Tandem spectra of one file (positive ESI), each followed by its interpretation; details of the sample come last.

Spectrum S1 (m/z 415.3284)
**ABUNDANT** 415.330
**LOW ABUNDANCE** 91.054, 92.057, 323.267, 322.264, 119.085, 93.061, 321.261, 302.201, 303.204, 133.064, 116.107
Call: By mass alone: 119.085 C9H11+, 91.054 C7H7+. Often a marker: 91.054 (benzyl or tropylium); isomers are possible. Observed at 4.6 min.

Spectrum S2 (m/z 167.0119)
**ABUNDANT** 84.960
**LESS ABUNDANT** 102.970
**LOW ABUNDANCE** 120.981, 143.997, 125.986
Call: Likely inorganic or metal-containing ion. Observed at 4.7 min.

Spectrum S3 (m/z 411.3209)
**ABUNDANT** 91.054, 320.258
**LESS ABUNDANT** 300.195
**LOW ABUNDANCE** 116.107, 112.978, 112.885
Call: Mass differences fit C3H9NO2 to 320.258. Candidate ion formulas, none certain: C23H43N2O4+ (72% of fragment height). If right, neutral C23H42N2O4, [M+H]+. Assuming C23H43N2O4+: fragment formulas: 320.258 C20H34NO2+, 116.107 C6H14NO+, 91.054 C7H7+. Observed at 4.6 min.

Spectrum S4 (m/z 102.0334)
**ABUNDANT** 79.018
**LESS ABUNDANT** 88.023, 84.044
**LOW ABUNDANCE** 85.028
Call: Unknown. Observed at 4.6 min.

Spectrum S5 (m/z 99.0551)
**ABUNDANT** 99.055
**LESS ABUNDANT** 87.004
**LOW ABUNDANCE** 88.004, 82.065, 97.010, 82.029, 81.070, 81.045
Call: C4H7N2O+; most likely C4H6N2O as [M+H]+. No structure assigned. Observed at 4.1 min.

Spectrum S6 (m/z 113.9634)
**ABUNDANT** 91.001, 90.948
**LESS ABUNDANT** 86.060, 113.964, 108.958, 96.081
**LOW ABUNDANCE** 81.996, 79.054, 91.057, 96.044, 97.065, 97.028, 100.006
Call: Unknown. Observed at 4.1 min.

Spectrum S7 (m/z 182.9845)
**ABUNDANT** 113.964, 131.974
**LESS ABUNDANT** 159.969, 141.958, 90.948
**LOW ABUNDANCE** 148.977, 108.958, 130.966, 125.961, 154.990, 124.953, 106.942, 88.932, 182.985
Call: Reads as iron adduct ion (FeC5H7N2O2+). Observed at 4.3 min.

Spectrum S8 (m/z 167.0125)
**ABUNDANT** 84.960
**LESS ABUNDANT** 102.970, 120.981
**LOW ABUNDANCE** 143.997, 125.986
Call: Likely inorganic or metal-containing ion. Observed at 4.3 min.

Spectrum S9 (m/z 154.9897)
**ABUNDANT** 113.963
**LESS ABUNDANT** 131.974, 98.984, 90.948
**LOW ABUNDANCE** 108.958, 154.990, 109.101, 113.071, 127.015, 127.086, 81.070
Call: Likely inorganic or metal-containing ion. Observed at 4.2 min.

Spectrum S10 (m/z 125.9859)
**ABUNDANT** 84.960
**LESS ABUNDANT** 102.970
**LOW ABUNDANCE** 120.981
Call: Reads as calcium adduct ion (CaC3H4NO2+). Observed at 4.4 min.

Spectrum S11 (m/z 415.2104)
**ABUNDANT** 119.085 [C9H11+]
**LESS ABUNDANT** 91.054 [C7H7+], 323.267, 92.057, 322.264
**LOW ABUNDANCE** 93.061, 321.261, 303.204, 302.201, 135.080
Call: [M+H]+ of C24H30O6; a weak lead is Dimethyldibenzylidene sorbitol, Cc1ccc(C2OC3COC(c4ccc(C)c(C)c4)OC3C(C(O)CO)O2)cc1C or something close to it. Observed at 4.4 min.
Possible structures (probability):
Schizandrin, COc1cc2c(c(OC)c1OC)-c1c(cc(OC)c(OC)c1OC)CC(C)(O)C(C)C2 as [M+H-H2O]+ 30%
Dimethyldibenzylidene sorbitol, Cc1ccc(C2OC3COC(c4ccc(C)c(C)c4)OC3C(C(O)CO)O2)cc1C as [M+H]+ 16%
CCc1ccc(C2OC3COC(c4ccc(CC)cc4)OC3C(C(O)CO)O2)cc1 as [M+H]+ 7%
other 47%

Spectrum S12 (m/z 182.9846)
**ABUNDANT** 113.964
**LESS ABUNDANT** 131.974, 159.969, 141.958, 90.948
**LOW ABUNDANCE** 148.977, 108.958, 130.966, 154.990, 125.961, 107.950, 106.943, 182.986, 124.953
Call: Reads as iron adduct ion (FeC5H7N2O2+). Observed at 4.2 min.

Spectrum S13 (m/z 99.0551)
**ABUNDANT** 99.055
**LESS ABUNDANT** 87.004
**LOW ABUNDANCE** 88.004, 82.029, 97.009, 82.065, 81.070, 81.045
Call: C4H7N2O+; most likely C4H6N2O as [M+H]+. No structure assigned. Observed at 4.3 min.

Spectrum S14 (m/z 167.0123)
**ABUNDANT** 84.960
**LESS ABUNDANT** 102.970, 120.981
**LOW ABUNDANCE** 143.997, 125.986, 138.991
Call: Likely inorganic or metal-containing ion. Observed at 4.2 min.

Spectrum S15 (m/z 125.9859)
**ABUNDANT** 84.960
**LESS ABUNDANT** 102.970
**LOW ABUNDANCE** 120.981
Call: Reads as calcium adduct ion (CaC3H4NO2+). Observed at 4.1 min.

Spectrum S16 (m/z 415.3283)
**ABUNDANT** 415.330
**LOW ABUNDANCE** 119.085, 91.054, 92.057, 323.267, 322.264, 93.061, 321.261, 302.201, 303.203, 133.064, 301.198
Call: By mass alone: 119.085 C9H11+, 91.054 C7H7+. Often a marker: 91.054 (benzyl or tropylium); isomers are possible. Observed at 4.7 min.

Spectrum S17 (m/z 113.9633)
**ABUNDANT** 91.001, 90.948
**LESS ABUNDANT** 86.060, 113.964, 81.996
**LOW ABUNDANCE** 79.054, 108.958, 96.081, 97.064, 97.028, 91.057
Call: Unknown. Observed at 4.4 min.

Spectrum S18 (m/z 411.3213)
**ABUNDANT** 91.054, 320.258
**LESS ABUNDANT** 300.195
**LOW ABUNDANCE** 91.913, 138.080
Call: Mass differences fit C3H9NO2 to 320.258. By mass alone: 91.054 C7H7+. Often a marker: 91.054 (benzyl or tropylium); isomers are possible. Candidate ion formulas, none certain: C23H43N2O4+ (70% of fragment height). Observed at 4.5 min.

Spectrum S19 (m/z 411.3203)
**ABUNDANT** 320.257 [C20H34NO2+ (loss of C3H9NO2)], 91.054 [C7H7+], 343.132
**LOW ABUNDANCE** 99.934, 143.153, 242.304, 153.937
Call: Ion formula probably C23H43N2O4+. A better scan would help confirm this. Observed at 4.8 min.

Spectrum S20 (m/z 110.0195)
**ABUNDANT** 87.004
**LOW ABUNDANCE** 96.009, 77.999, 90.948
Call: Reads as magnesium adduct ion (MgC2H4N3O+). Observed at 4.7 min.

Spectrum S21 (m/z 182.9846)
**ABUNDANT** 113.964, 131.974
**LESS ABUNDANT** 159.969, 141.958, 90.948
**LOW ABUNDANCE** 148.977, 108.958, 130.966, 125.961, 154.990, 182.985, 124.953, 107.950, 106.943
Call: Likely inorganic or metal-containing ion. Observed at 4.8 min.

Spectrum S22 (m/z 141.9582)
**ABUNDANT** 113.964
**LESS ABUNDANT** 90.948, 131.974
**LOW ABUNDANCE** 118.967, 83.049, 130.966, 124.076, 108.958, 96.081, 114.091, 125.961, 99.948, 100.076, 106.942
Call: Reads as iron adduct ion (FeC3H4NO2+). Observed at 4.2 min.

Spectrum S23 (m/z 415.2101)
**ABUNDANT** 133.064 [C9H9O+], 91.054 [C7H7+]
**LESS ABUNDANT** 92.057, 323.267, 322.264, 119.085 [C9H11+]
**LOW ABUNDANCE** 93.061, 321.261, 113.059 [C6H9O2+], 303.203, 302.201, 95.049, 263.127, 151.075
Call: [M+H]+ of C24H30O6; a weak lead is Dimethyldibenzylidene sorbitol, Cc1ccc(C2OC3COC(c4ccc(C)c(C)c4)OC3C(C(O)CO)O2)cc1C or something close to it. Observed at 4.8 min.
Possible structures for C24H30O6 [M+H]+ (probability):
Dimethyldibenzylidene sorbitol, Cc1ccc(C2OC3COC(c4ccc(C)c(C)c4)OC3C(C(O)CO)O2)cc1C 24%
Cc1cc(C)cc(C2OC3COC(c4cc(C)cc(C)c4)OC3C(C(O)CO)O2)c1 8%
CCc1ccc(C2OC3COC(c4ccc(CC)cc4)OC3C(C(O)CO)O2)cc1 6%
Cc1ccc(C2OC3COC(c4ccc(C)cc4C)OC3C(C(O)CO)O2)c(C)c1 5%
Cc1ccc(C2OCC(C(O)C(O)C3COC(c4ccc(C)c(C)c4)O3)O2)cc1C 5%
other 52%

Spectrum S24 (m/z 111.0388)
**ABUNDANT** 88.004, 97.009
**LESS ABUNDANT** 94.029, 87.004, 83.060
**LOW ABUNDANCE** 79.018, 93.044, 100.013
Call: No confident match or formula. Observed at 4.2 min.

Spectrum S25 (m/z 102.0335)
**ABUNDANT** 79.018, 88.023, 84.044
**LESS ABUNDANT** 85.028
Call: Not annotated. Observed at 4.4 min.

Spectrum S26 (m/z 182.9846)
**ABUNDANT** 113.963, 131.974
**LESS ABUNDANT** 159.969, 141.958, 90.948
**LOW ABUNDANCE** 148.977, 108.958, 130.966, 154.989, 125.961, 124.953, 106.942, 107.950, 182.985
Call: Likely inorganic or metal-containing ion. Observed at 4.4 min.

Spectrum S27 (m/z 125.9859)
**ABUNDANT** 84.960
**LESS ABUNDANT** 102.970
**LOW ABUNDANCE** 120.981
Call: Reads as calcium adduct ion (CaC3H4NO2+). Observed at 4.2 min.

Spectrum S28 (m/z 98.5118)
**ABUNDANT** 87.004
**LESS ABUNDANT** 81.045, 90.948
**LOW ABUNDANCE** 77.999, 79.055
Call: Not annotated. Observed at 4.4 min.

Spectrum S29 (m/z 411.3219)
**ABUNDANT** 91.054 [C7H7+], 320.257 [C20H34NO2+ (loss of C3H9NO2)]
**LOW ABUNDANCE** 343.131, 121.958, 219.925, 307.129, 245.860
Call: Ion formula probably C23H43N2O4+. A better scan would help confirm this. Observed at 4.8 min.

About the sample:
Source: Homo sapiens
Acquired on: Q Exactive
Preparation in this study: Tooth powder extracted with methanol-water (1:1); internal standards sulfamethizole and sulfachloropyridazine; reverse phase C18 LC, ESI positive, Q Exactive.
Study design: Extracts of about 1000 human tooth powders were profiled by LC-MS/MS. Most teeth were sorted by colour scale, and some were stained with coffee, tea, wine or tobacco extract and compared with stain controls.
Clinical group: no disease reported
Material: tooth powder
Extract: methanol-water (1:1)
Method: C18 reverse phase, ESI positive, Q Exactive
Data set: phase2 1000 teeth
Tags: Teeth, Stains
